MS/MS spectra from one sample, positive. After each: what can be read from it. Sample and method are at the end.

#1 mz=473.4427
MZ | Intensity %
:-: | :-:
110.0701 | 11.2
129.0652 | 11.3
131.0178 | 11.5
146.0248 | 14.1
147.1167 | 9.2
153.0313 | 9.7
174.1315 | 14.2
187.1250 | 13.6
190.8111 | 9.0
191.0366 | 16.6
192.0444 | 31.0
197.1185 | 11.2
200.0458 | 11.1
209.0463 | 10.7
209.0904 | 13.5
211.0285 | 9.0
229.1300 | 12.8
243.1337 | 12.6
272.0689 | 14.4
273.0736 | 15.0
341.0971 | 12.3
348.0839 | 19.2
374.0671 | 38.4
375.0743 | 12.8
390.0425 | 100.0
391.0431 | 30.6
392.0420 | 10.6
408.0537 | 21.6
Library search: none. No formula scored well. Small ions: 147.1167 C11H15+, 129.0652 C5H9N2O2+. tR 3.3 min.

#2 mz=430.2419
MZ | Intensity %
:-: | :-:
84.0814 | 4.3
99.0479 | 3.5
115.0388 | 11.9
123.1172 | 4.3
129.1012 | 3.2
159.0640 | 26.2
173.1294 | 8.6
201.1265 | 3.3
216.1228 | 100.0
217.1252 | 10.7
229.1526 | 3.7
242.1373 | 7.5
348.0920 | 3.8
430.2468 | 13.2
[M+H]+ of C21H35NO8, probably COC(=O)CCC(=O)OCCN1C(C)(C)CC(OC(=O)CCC(=O)OC)CC1(C)C. Estimated probability 0.75. tR 3.4 min.
Peak assignments: 84.0814 C5H10N+ tetrahydropyridinium (piperidine type); 115.0388 C5H7O3+; 123.1172 C9H15+; 159.0640 C7H11O4+; 216.1228 C10H18NO4+; 242.1373 C12H20NO4+ (C9H16O4 lost); 430.2468 precursor
Structure candidates for C21H35NO8 [M+H]+, most likely first: 0.75 COC(=O)CCC(=O)OCCN1C(C)(C)CC(OC(=O)CCC(=O)OC)CC1(C)C; 0.25 none of these

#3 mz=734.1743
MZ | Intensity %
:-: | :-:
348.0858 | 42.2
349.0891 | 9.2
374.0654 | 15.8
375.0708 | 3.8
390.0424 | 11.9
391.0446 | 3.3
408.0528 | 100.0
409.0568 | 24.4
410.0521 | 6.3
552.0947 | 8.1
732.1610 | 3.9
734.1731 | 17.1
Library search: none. Candidate ion formulas, none certain: C27H37NNaO21+, score 0.28. tR 3.4 min.

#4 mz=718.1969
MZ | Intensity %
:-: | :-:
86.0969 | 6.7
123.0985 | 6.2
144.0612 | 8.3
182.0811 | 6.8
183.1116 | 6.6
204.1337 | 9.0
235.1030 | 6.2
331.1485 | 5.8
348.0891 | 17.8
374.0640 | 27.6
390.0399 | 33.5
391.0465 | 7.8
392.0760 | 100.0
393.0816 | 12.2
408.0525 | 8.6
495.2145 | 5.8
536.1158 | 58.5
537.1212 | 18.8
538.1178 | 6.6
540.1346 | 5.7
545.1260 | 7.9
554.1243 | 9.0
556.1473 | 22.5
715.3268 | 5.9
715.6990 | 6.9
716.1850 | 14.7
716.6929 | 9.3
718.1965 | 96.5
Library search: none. No formula scored well. Losses from the precursor: C6H10O5 to 556.1473. Small ions: 86.0969 C5H12N+. tR 3.4 min.

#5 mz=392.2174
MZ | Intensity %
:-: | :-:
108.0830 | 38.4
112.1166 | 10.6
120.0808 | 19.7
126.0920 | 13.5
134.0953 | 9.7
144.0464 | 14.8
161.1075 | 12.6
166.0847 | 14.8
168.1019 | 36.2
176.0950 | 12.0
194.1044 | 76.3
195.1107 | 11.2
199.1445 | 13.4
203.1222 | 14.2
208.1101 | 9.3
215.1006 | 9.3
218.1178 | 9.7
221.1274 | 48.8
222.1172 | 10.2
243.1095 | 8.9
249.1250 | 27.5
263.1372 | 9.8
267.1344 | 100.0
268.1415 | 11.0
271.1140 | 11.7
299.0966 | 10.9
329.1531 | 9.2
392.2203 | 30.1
Ion formula probably C20H30N3O5+. This spectrum alone may not be enough to confirm it. Estimated probability 0.63. tR 3.5 min.
Peak assignments: 120.0808 C8H10N+; 126.0920 C7H12NO+; 134.0953 C9H12N+; 161.1075 C10H13N2+; 168.1019 C9H14NO2+; 176.0950 C10H12N2O+•; 194.1044 C10H14N2O2+•; 199.1445 C10H19N2O2+ (C10H11NO3 lost); 218.1178 C13H16NO2+ (C7H14N2O3 lost); 221.1274 C12H17N2O2+ (C8H13NO3 lost); 267.1344 C13H19N2O4+ (C7H11NO lost); 268.1415 C13H20N2O4+•; 392.2203 precursor
Structure candidates for C20H29N3O5 [M+H]+, most likely first: 0.08 Tyr-Ile-Pro, CCC(C)C(NC(=O)C(N)Cc1ccc(O)cc1)C(=O)N1CCCC1C(=O)O; 0.06 Leu-Tyr-Pro, CC(C)CC(N)C(=O)NC(Cc1ccc(O)cc1)C(=O)N1CCCC1C(=O)O; 0.04 Tyr-Leu-Pro, CC(C)CC(NC(=O)C(N)Cc1ccc(O)cc1)C(=O)N1CCCC1C(=O)O; 0.82 none of these

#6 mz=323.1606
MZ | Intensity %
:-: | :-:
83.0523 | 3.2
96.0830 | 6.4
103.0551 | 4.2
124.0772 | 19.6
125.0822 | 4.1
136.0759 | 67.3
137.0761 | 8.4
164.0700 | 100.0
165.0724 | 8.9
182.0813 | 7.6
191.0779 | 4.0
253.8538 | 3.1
The ion is C16H23N2O5+. This scan alone may not settle the call. Estimated probability 0.92. tR 3.1 min.
Peak assignments: 136.0759 C8H10NO+ (C8H13NO4 lost); 164.0700 C9H10NO2+ (C7H13NO3 lost); 182.0813 C9H12NO3+ (C7H11NO2 lost)

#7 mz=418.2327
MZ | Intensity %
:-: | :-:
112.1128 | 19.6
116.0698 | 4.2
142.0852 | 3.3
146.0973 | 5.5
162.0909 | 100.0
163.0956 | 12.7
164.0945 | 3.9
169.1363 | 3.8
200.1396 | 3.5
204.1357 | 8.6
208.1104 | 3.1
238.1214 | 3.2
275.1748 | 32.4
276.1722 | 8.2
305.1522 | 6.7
Likely formula C22H31N3O5 ([M+H]+, ion C22H32N3O5+). Class: Carboxylic acids and derivatives. Estimated probability 0.78. tR 3.1 min.
Peak assignments: 112.1128 C7H14N+; 116.0698 C5H10NO2+; 162.0909 C10H12NO+; 275.1748 C16H23N2O2+ (C6H9NO3 lost)

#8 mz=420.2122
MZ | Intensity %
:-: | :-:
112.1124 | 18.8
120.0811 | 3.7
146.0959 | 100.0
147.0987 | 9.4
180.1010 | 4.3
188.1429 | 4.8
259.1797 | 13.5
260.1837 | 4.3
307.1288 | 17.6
Ion formula probably C21H30N3O6+. Estimated probability 0.52. tR 3.5 min.
Peak assignments: 112.1124 C7H14N+; 146.0959 C10H12N+; 180.1010 C10H14NO2+; 188.1429 C13H18N+; 259.1797 C16H23N2O+ (C5H7NO5 lost); 307.1288 C15H19N2O5+ (C6H11NO lost)

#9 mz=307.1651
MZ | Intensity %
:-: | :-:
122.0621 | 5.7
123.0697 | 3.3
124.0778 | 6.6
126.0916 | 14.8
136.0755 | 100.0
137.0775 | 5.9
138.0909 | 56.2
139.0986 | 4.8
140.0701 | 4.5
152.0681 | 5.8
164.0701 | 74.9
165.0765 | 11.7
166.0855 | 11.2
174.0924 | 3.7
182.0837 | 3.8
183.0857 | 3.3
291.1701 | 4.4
Ion formula probably C16H23N2O4+. Another ion of the same compound would help confirm this. Estimated probability 0.59. tR 3.4 min.
Peak assignments: 126.0916 C7H12NO+ (C9H11NO3 lost); 136.0755 C8H10NO+ (C8H13NO3 lost); 138.0909 C8H12NO+ (C8H11NO3 lost); 140.0701 C7H10NO2+ (C9H13NO2 lost); 164.0701 C9H10NO2+ (C7H13NO2 lost); 166.0855 C9H12NO2+ (C7H11NO2 lost)

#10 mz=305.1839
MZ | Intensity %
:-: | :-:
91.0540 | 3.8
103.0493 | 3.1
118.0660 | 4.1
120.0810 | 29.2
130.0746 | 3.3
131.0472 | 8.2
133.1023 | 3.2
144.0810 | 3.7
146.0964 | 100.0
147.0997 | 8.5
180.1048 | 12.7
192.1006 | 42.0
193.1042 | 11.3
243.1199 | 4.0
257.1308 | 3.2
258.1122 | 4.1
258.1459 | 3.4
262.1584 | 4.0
Likely formula C17H24N2O3 ([M+H]+, ion C17H25N2O3+). This scan alone may not settle the call. Estimated probability 0.74. tR 3.5 min.
Peak assignments: 120.0810 C8H10N+ (C9H15NO3 lost); 146.0964 C10H12N+ (C7H13NO3 lost)

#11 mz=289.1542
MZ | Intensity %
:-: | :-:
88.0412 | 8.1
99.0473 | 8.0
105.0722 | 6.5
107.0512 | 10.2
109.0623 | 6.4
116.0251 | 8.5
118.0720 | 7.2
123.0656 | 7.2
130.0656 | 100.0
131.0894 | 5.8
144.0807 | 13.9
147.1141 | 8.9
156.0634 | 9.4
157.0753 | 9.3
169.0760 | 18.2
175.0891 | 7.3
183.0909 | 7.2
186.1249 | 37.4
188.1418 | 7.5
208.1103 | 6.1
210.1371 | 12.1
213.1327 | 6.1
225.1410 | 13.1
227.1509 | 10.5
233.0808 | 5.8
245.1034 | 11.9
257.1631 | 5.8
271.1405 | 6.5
Likely formula C16H20N2O3 ([M+H]+, ion C16H21N2O3+). Estimated probability 0.82. tR 3.4 min.
Peak assignments: 130.0656 C9H8N+ (C7H13NO3 lost); 144.0807 C10H10N+ (C6H11NO3 lost); 157.0753 C10H9N2+ (C6H12O3 lost); 169.0760 C11H9N2+ (C5H12O3 lost); 183.0909 C12H11N2+ (C4H10O3 lost); 245.1034 C14H15NO3+•

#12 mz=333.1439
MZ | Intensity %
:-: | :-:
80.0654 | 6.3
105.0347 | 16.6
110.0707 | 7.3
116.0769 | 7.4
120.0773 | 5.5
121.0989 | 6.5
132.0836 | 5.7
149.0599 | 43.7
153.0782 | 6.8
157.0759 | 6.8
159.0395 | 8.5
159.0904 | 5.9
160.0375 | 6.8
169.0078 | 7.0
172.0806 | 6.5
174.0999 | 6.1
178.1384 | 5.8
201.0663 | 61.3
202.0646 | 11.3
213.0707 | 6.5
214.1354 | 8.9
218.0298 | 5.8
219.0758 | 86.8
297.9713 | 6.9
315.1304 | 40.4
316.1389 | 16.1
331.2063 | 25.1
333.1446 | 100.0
Ion formula probably C17H21N2O5+. Estimated probability 0.56. tR 3.0 min.
Peak assignments: 149.0599 C9H9O2+ (C8H12N2O3 lost); 157.0759 C10H9N2+ (C7H12O5 lost); 159.0395 C5H7N2O4+ (C12H14O lost); 201.0663 C11H9N2O2+ (C6H12O3 lost); 202.0646 C15H8N+ (C2H13NO5 lost); 214.1354 C15H18O+•; 219.0758 C11H11N2O3+ (C6H10O2 lost); 333.1446 precursor

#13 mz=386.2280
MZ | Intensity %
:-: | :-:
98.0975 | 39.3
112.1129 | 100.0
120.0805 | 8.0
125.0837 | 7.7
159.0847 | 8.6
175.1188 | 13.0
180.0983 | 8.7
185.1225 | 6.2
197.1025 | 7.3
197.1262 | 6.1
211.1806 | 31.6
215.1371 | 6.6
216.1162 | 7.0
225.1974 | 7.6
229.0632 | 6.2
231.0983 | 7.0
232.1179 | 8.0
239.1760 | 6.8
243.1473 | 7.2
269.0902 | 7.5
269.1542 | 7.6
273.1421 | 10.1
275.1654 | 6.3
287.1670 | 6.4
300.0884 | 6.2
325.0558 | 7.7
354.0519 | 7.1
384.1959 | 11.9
Ion formula probably C18H32N3O6+. This scan alone may not settle the call. Estimated probability 0.72. tR 3.1 min.
Peak assignments: 112.1129 C7H14N+; 120.0805 C8H10N+; 180.0983 C5H14N3O4+; 197.1025 C7H17O6+ (C11H15N3 lost); 211.1806 C12H23N2O+ (C6H9NO5 lost); 231.0983 C9H15N2O5+ (C9H17NO lost); 232.1179 C10H18NO5+ (C8H14N2O lost); 239.1760 C13H23N2O2+ (C5H9NO4 lost)

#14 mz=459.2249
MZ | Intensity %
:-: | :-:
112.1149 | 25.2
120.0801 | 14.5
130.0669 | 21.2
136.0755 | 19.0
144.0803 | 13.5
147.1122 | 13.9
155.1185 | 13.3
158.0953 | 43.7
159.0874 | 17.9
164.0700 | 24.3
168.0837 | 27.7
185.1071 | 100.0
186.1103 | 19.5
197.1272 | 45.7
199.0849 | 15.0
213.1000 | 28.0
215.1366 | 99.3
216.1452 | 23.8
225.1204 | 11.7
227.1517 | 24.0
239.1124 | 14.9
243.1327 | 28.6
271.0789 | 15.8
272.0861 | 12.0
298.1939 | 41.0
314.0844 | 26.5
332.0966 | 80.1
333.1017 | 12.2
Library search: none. No formula scored well. Small ions: 155.1185 C8H15N2O+, 147.1122 C6H15N2O2+, 144.0803 C10H10N+, 136.0755 C8H10NO+, 120.0801 C8H10N+. tR 3.4 min.

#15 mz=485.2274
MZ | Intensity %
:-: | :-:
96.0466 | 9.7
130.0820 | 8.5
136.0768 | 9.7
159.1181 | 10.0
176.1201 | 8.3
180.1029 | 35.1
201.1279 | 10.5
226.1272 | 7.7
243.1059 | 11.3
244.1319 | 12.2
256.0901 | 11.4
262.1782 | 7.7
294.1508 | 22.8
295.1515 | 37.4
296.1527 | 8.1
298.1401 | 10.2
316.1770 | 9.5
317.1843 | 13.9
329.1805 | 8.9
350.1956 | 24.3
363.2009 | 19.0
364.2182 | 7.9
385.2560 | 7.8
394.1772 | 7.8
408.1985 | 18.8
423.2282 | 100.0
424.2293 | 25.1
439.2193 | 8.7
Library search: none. No formula scored well. tR 3.0 min.

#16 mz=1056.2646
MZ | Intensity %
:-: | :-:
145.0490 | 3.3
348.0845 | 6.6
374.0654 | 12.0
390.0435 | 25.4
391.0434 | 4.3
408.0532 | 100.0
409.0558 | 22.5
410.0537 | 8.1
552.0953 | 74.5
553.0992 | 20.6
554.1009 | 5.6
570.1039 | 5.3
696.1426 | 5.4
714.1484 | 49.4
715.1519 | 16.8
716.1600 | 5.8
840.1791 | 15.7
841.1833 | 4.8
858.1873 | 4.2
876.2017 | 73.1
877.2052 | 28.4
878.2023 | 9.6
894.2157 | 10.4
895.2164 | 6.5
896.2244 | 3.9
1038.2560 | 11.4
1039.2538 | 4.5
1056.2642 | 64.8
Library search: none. No formula scored well. Losses from the precursor: H2O to 1038.2560, C6H10O5 to 894.2157, C6H12O6 to 876.2017. tR 3.3 min.

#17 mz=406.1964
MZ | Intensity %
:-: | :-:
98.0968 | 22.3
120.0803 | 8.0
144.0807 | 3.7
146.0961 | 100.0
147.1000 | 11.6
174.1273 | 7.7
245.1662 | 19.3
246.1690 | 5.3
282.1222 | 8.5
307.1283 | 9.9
Ion formula probably C20H28N3O6+. Estimated probability 0.62. tR 3.1 min.
Peak assignments: 98.0968 C6H12N+; 120.0803 C8H10N+; 146.0961 C10H12N+; 174.1273 C12H16N+; 307.1283 C15H19N2O5+ (C5H9NO lost)

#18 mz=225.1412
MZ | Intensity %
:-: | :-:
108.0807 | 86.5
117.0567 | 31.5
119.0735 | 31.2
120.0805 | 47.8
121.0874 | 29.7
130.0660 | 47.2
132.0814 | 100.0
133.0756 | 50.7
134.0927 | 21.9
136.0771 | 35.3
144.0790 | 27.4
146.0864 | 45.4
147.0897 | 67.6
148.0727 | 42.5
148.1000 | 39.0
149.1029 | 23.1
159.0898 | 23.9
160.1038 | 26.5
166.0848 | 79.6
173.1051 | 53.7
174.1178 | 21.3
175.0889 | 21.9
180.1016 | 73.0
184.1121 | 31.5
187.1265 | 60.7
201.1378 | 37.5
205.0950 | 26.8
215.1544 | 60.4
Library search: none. No formula scored well. Small ions: 132.0814 C9H10N+, 120.0805 C8H10N+, 108.0807 C7H10N+. tR 3.2 min.

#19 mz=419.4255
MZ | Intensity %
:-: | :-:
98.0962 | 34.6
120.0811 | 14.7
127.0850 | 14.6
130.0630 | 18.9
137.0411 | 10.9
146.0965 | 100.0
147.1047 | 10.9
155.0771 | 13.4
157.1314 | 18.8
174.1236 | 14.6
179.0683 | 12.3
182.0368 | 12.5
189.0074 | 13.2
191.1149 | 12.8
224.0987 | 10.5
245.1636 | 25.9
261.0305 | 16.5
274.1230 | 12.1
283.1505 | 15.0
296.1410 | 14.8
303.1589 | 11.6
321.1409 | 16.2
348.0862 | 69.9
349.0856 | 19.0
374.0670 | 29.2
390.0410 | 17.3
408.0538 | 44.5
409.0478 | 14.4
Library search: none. No formula scored well. Small ions: 174.1236 C7H16N3O2+, 146.0965 C10H12N+, 120.0811 C8H10N+, 98.0962 C6H12N+. tR 3.2 min.

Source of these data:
Sample origin: Mus musculus
MS platform: impact
Sample metadata: extract: methanol-water (1:1); method: C18 RP-UHPLC, Bruker Maxis Impact, positive ESI; material: caecum tissue; health: healthy
Project: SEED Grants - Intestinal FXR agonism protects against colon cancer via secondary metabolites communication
